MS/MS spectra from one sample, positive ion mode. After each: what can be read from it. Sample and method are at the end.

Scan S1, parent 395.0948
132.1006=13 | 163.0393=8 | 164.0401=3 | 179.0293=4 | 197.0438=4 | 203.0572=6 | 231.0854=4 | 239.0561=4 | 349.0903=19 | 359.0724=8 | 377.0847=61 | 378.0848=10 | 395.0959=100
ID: Losses from the precursor: H2O to 377.0847, 2 H2O to 359.0724, CH2O2 to 349.0903. Tentative composition C16H20NaO10+. This ion alone may not settle the call. Confidence 0.53. RT = 25 s

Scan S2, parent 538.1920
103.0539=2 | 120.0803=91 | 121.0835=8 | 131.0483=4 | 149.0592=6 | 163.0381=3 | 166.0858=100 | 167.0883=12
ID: Tentative composition C25H32NO12+. Confidence 0.51. RT = 31 s

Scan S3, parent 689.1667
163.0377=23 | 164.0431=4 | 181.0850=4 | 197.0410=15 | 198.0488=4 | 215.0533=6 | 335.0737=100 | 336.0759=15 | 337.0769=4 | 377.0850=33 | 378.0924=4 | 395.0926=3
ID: Ranked ion formulas (unconfirmed): C30H34NaO17+ (score 0.53, explains 100%). Top candidate: [M+Na]+ of C30H34O17. RT = 42 s

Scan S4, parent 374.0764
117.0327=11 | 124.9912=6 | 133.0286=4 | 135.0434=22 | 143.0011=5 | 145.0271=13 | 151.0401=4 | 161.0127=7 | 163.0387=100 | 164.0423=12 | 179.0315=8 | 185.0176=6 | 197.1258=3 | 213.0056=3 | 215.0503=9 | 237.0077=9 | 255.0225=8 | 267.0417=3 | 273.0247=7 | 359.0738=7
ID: Not annotated. RT = 52 s

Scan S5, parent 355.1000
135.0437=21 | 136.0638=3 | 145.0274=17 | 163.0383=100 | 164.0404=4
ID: Likely Chlorogenic Acid, O=C(C=Cc1ccc(O)c(O)c1)OC1CC(O)(C(=O)O)CC(O)C1O (C16H18O9, [M+H]+). Likely class: Cinnamic acids and derivatives. Confidence 0.87. RT = 66 s.
Possible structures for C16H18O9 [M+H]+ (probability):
Chlorogenic Acid, O=C(C=Cc1ccc(O)c(O)c1)OC1CC(O)(C(=O)O)CC(O)C1O: 0.87
Cryptochlorogenic acid, O=C(C=Cc1ccc(O)c(O)c1)OC1C(O)CC(O)(C(=O)O)CC1O: 0.04
not listed: 0.09

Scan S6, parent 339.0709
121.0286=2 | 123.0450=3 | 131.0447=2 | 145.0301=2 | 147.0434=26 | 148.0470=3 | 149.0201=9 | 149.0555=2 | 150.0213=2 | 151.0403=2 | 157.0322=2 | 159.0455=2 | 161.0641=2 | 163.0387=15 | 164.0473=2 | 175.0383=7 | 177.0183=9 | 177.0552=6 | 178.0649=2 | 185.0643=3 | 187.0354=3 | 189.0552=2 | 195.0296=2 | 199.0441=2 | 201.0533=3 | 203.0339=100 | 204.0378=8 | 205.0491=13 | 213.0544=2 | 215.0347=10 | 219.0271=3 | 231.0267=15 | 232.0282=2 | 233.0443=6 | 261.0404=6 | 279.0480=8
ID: Losses from the precursor: C6H8O6 to 163.0387. Likely formula C15H14O9 ([M+H]+, ion C15H15O9+). Confidence 0.79. RT = 89 s

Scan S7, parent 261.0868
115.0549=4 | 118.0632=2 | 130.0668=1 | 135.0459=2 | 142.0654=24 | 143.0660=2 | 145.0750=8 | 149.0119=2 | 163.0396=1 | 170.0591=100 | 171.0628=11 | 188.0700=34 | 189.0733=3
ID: [M+H]+ of C13H12N2O4; best candidate, uncertain: O=C(O)C1Cc2c([nH]c3ccccc23)C(C(=O)O)N1. Confidence 0.59. RT = 90 s.
Possible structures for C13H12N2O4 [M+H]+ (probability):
O=C(O)C1Cc2c([nH]c3ccccc23)C(C(=O)O)N1: 0.59
not listed: 0.41

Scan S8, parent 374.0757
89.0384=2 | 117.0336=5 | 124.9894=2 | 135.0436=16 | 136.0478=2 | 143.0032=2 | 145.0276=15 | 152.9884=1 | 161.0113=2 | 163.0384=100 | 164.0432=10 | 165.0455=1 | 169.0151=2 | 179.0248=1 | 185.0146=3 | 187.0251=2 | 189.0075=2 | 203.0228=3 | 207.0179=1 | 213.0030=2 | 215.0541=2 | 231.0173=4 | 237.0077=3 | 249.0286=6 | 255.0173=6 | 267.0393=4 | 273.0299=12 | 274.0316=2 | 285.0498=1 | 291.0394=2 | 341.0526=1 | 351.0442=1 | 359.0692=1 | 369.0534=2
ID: Unassigned. RT = 119 s

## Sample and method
Source given for the study: food metagenome
Mass spectrometer: maXis
Material: artichoke
Method: dilution 1x
Data set: GFOP - subsets - Qemistree
Repository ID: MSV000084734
